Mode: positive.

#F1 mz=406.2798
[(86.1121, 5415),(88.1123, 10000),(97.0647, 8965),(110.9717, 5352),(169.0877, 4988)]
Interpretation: Ion formula probably C20H40NO7+. This ion alone may not settle the call. The spectrum may be mixed. It comes off at 1.9 min. Energy setting: 30.

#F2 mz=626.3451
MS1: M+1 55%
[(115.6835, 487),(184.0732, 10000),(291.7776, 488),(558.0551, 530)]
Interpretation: Ion C32H53NO9P+, likely [M+H]+ of C32H52NO9P; structure open. It comes off at 1.9 min. Energy setting: 30.

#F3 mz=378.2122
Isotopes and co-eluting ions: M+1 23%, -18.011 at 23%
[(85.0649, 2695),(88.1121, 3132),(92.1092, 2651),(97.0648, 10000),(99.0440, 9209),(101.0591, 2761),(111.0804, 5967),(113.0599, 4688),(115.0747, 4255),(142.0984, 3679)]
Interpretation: Ion formula probably C17H32NO8+. A better scan would help confirm this. It comes off at 1.9 min. Energy setting: 30.

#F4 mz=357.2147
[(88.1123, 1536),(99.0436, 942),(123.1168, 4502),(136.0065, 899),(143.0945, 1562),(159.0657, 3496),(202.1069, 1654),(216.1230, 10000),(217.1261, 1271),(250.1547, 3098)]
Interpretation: Fragments with one fitting formula: 123.1168 C9H15+, 99.0436 C5H7O2+, 88.1123 C5H14N+. Formula: undetermined. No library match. The spectrum may be mixed. It comes off at 1.9 min. Energy setting: 30.

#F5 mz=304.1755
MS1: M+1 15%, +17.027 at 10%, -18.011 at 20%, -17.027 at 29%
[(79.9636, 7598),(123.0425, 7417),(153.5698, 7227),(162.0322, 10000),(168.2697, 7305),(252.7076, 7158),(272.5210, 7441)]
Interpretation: Ion formula probably C14H26NO6+. A better scan would help confirm this. Some main peaks are unassigned, so the spectrum may be mixed. It comes off at 1.9 min. Energy setting: 30.

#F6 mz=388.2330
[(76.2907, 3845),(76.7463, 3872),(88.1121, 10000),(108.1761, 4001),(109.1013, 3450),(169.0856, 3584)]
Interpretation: Ion formula probably C19H34NO7+. This ion alone may not settle the call. The spectrum may be mixed. It comes off at 1.9 min. Energy setting: 30.

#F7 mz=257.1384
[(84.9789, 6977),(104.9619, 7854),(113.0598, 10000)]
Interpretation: The ion is C13H21O5+. This ion alone may not settle the call. The spectrum may be mixed. It comes off at 1.9 min. Energy setting: 30.

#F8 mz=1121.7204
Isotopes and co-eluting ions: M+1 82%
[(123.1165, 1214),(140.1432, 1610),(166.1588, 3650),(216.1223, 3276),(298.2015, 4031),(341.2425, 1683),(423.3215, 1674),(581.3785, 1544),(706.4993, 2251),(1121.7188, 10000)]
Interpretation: Fragments with one fitting formula: 166.1588 C11H20N+, 140.1432 C9H18N+, 123.1165 C9H15+. Formula: undetermined. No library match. It comes off at 1.9 min. Energy setting: 30.

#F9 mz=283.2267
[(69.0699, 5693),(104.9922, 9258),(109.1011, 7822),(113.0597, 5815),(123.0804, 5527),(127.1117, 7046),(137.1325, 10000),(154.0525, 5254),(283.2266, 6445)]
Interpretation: Main product ions: 137.1325 C10H17+, 109.1011 C8H13+. Ion formula probably C17H31O3+. The spectrum may be mixed. It comes off at 1.9 min. Energy setting: 30.
Possible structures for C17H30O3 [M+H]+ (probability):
  3-methylbut-2-enyl 2-(3-hydroxy-2-pentylcyclopentyl)acetate, CCCCCC1C(O)CCC1CC(=O)OCC=C(C)C 0.22
  CCC(C)C(=O)OC(C)OC1C2(C)CCC(C2)C1(C)C 0.10
  CCC(C)C(=O)OC(C)OC1CC2CCC1(C)C2(C)C 0.07
  none of these 0.61

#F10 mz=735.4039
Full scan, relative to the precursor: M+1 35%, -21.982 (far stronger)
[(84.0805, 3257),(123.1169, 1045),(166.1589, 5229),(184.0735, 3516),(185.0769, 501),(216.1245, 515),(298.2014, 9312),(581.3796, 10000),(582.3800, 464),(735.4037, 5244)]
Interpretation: Fragments with one fitting formula: 166.1589 C11H20N+, 123.1169 C9H15+, 84.0805 C5H10N+. Formula: undetermined. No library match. It comes off at 1.9 min. Energy setting: 30.

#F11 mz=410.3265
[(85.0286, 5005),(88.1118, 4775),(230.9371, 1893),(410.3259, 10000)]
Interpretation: Ion formula probably C24H44NO4+. Likely class: Fatty Acyls. The spectrum may be mixed. It comes off at 1.9 min. Energy setting: 30.

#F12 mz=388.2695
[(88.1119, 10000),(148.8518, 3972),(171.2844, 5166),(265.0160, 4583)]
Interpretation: Ion formula probably C20H38NO6+. A better scan would help confirm this. Some main peaks are unassigned, so the spectrum may be mixed. The spectrum may be mixed. It comes off at 1.9 min. Energy setting: 30.

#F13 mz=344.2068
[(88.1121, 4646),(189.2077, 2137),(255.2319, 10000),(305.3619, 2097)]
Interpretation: Ion formula probably C17H30NO6+. This ion alone may not settle the call. Some main peaks are unassigned, so the spectrum may be mixed. The spectrum may be mixed. It comes off at 1.9 min. Energy setting: 30.

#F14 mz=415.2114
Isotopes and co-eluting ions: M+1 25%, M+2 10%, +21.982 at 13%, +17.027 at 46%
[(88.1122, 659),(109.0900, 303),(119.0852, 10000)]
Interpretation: Ion formula probably C24H31O6+. It comes off at 1.9 min. Energy setting: 30.
Possible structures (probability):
  Schizandrin, COc1cc2c(c(OC)c1OC)-c1c(cc(OC)c(OC)c1OC)CC(C)(O)C(C)C2 as [M+H-H2O]+ 0.26
  Dimethyldibenzylidene sorbitol, Cc1ccc(C2OC3COC(c4ccc(C)c(C)c4)OC3C(C(O)CO)O2)cc1C as [M+H]+ 0.03
  none of these 0.71

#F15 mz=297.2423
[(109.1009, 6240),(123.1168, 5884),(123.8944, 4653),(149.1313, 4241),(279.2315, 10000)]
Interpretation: Precursor loses H2O to 279.2315. Fragments: 279.2315 C18H31O2+, 149.1313 C11H17+, 123.1168 C9H15+, 109.1009 C8H13+. Ion C18H33O3+, likely [M+H]+ of C18H32O3; structure open. The spectrum may be mixed. It comes off at 1.9 min. Energy setting: 30.

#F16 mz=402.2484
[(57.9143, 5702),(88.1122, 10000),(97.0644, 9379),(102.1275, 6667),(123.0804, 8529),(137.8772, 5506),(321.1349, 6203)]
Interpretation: Ion formula probably C20H36NO7+. A better scan would help confirm this. The spectrum may be mixed. It comes off at 1.9 min. Energy setting: 30.

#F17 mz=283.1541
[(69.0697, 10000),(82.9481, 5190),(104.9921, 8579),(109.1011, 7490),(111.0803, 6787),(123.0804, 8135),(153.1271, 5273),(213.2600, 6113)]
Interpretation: Ion formula probably C15H23O5+. A better scan would help confirm this. The spectrum may be mixed. It comes off at 1.9 min. Energy setting: 30.

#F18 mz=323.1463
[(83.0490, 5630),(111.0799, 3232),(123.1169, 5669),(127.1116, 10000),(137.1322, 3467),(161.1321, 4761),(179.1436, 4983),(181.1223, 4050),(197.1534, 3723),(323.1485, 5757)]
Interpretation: Fragments with one fitting formula: 161.1321 C12H17+, 137.1322 C10H17+, 127.1116 C8H15O+, 123.1169 C9H15+, 83.0490 C5H7O+. Formula: undetermined. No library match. The spectrum may be mixed. It comes off at 1.9 min. Energy setting: 30.

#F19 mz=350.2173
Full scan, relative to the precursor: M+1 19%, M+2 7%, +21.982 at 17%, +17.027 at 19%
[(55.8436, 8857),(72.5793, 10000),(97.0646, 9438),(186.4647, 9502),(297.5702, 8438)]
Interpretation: The ion is C16H32NO7+. A better scan would help confirm this. Some main peaks are unassigned, so the spectrum may be mixed. It comes off at 2.0 min. Energy setting: 30.

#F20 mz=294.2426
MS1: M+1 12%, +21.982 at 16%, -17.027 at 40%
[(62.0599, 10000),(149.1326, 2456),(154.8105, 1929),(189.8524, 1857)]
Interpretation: A weak lead: NAE 16:3, C18H31NO2, [M+H]+. It comes off at 2.0 min. Energy setting: 30.

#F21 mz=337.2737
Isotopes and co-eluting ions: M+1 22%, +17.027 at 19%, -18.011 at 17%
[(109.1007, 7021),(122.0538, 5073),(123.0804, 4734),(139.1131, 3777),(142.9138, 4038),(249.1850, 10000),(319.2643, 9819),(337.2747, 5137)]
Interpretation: The ion is C21H37O3+. A better scan would help confirm this. It comes off at 2.0 min. Energy setting: 30.

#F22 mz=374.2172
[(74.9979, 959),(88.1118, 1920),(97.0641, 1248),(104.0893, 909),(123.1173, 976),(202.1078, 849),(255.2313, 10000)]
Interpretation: Ion formula probably C18H32NO7+. This ion alone may not settle the call. The spectrum may be mixed. It comes off at 2.0 min. Energy setting: 30.

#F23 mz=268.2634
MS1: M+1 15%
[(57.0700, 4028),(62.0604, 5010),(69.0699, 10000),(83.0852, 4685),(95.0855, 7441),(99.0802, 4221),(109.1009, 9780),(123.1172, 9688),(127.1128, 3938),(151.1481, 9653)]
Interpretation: Peaks explained: 123.1172 C9H15+, 109.1009 C8H13+, 69.0699 C5H9+. Ion formula probably C17H34NO+. It comes off at 2.0 min. Energy setting: 30.

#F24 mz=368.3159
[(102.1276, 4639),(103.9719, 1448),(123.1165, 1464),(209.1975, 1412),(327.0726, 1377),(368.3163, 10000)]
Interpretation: Fragments: 123.1165 C9H15+, 102.1276 C6H16N+. Ion formula probably C22H42NO3+. The spectrum may be mixed. It comes off at 2.0 min. Energy setting: 30.

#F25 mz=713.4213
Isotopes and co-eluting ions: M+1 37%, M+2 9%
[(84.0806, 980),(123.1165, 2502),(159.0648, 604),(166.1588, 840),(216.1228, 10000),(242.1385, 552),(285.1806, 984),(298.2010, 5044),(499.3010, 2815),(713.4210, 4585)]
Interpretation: Fragments with one fitting formula: 166.1588 C11H20N+, 159.0648 C7H11O4+, 123.1165 C9H15+, 84.0806 C5H10N+. Candidate ion formulas, none certain: C36H61N2O12+ 0.45. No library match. It comes off at 2.0 min. Energy setting: 30.

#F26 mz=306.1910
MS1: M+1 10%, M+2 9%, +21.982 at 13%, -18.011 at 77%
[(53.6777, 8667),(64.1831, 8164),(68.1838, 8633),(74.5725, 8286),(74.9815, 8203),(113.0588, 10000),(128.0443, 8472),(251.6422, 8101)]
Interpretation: Ion formula probably C14H28NO6+. A better scan would help confirm this. Some main peaks are unassigned, so the spectrum may be mixed. It comes off at 2.0 min. Energy setting: 30.

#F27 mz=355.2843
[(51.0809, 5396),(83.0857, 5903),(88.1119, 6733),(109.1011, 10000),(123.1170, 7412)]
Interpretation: Ion formula probably C21H39O4+. The spectrum may be mixed. It comes off at 2.0 min. Energy setting: 30.
Possible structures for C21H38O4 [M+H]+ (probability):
  Rioprostil, CCCCC(C)(O)CC=CC1C(O)CC(=O)C1CCCCCCCO 0.25
  1-ethyl-2-(9-methyldecyl)cyclohexane-1,2-dicarboxylic acid, CCC1(C(=O)O)CCCCC1(CCCCCCCCC(C)C)C(=O)O 0.05
  none of these 0.70

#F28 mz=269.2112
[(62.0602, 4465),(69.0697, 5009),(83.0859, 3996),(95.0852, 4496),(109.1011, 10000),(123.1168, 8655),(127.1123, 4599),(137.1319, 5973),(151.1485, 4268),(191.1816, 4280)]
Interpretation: Fragment formulas: 123.1168 C9H15+, 109.1011 C8H13+. Ion formula probably C16H29O3+. The spectrum may be mixed. It comes off at 2.0 min. Energy setting: 30.

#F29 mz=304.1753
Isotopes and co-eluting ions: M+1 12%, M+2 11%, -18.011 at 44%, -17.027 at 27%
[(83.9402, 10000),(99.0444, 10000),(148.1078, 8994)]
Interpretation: Ion formula probably C14H26NO6+. A better scan would help confirm this. Some main peaks are unassigned, so the spectrum may be mixed. It comes off at 2.0 min. Energy setting: 30.

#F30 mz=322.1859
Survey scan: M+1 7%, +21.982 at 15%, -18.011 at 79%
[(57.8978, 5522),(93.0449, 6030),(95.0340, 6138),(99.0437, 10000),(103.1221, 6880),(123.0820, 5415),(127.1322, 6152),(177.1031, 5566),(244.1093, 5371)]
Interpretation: Ion formula probably C14H28NO7+. A better scan would help confirm this. Some main peaks are unassigned, so the spectrum may be mixed. It comes off at 2.0 min. Energy setting: 30.

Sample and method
Organism or sample type: Caenorhabditis elegans
MS platform: Thermo Orbitrap ID-X Tribrid
This injection: material: whole worms (day 1 adults); medium: NGM plates with OP50, 51 mM NaCl; method: positive mode lipidomics, C18; genotype: wild type; time: day 1 adult; sample source: C.Elegans tissue
Dataset: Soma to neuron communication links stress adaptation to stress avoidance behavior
